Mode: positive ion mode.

{"title": 1, "precursor": 286.2400, "z": "1+", "moz": [269.212, 252.205, 251.201, 233.190, 155.143, 127.112, 109.101, 107.086, 97.065, 95.086, 93.070, 85.101, 83.086, 81.070, 71.086, 69.070, 67.055, 57.070], "h": [41, 22, 100, 26, 48, 49, 30, 26, 30, 81, 22, 36, 23, 70, 76, 28, 28, 92], "ion": ["C16H29O3+ loss of NH3", "", "C16H27O2+ loss of H2O + NH3", "C16H25O+ loss of 2 H2O + NH3", "C10H19O+", "C8H15O+", "C8H13+", "C8H11+", "C6H9O+", "C7H11+", "C7H9+", "C6H13+", "C6H11+", "C6H9+", "C5H11+", "C5H9+", "C5H7+", "C4H9+"]}
Assignment: Ion formula probably C16H32NO3+. Eluted at 249 s.

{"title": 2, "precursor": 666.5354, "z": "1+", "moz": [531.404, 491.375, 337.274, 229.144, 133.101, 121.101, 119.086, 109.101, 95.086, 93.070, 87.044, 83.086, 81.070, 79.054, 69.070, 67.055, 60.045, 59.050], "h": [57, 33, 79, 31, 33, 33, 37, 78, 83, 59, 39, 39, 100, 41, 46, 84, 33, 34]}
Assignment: By mass alone: 133.101 C10H13+, 121.101 C9H13+, 119.086 C9H11+, 109.101 C8H13+, 95.086 C7H11+, 93.070 C7H9+, 87.044 C4H7O2+, 83.086 C6H11+, 81.070 C6H9+, 79.054 C6H7+, 69.070 C5H9+, 67.055 C5H7+, 60.045 C2H6NO+, 59.050 C3H7O+. Eluted at 348 s.

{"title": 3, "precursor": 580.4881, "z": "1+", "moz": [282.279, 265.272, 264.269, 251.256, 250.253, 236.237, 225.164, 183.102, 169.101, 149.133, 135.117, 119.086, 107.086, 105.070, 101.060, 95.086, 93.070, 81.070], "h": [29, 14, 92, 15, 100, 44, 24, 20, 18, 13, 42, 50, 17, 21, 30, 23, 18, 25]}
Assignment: By mass alone: 169.101 C13H13+, 149.133 C11H17+, 135.117 C10H15+, 119.086 C9H11+, 107.086 C8H11+, 105.070 C8H9+, 95.086 C7H11+, 93.070 C7H9+, 81.070 C6H9+. Eluted at 378 s.

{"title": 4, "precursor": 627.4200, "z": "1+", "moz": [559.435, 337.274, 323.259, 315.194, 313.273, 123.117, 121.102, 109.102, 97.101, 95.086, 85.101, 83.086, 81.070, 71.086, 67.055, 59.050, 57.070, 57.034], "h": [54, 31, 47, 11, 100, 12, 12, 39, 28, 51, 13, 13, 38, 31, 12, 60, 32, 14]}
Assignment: By mass alone: 123.117 C9H15+, 121.102 C9H13+, 109.102 C8H13+, 97.101 C7H13+, 95.086 C7H11+, 85.101 C6H13+, 83.086 C6H11+, 81.070 C6H9+, 71.086 C5H11+, 67.055 C5H7+, 59.050 C3H7O+, 57.070 C4H9+, 57.034 C3H5O+. Eluted at 388 s.

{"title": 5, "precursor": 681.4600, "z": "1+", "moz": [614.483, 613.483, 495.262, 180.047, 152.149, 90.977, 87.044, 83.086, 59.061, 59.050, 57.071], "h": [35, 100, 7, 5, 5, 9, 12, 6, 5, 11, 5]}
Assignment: By mass alone: 87.044 C4H7O2+, 83.086 C6H11+, 59.061 C2H7N2+, 59.050 C3H7O+, 57.071 C4H9+. Eluted at 425 s.

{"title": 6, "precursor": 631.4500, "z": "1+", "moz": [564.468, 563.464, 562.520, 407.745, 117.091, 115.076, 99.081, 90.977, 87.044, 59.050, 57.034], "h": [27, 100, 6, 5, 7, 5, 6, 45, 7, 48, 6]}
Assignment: By mass alone: 99.081 C6H11O+, 87.044 C4H7O2+, 59.050 C3H7O+, 57.034 C3H5O+. Eluted at 447 s.

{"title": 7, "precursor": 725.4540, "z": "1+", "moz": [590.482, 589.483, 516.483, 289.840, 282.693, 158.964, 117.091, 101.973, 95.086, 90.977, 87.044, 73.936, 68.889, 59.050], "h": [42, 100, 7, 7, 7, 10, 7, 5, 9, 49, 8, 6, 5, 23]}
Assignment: By mass alone: 95.086 C7H11+, 87.044 C4H7O2+, 59.050 C3H7O+. Eluted at 449 s.

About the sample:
Sample origin: Homo sapiens
MS platform: Q Exactive
Extract: ethanol-water (9:1)
Time: day 4
Method: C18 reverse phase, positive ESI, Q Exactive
Material: feces
Repository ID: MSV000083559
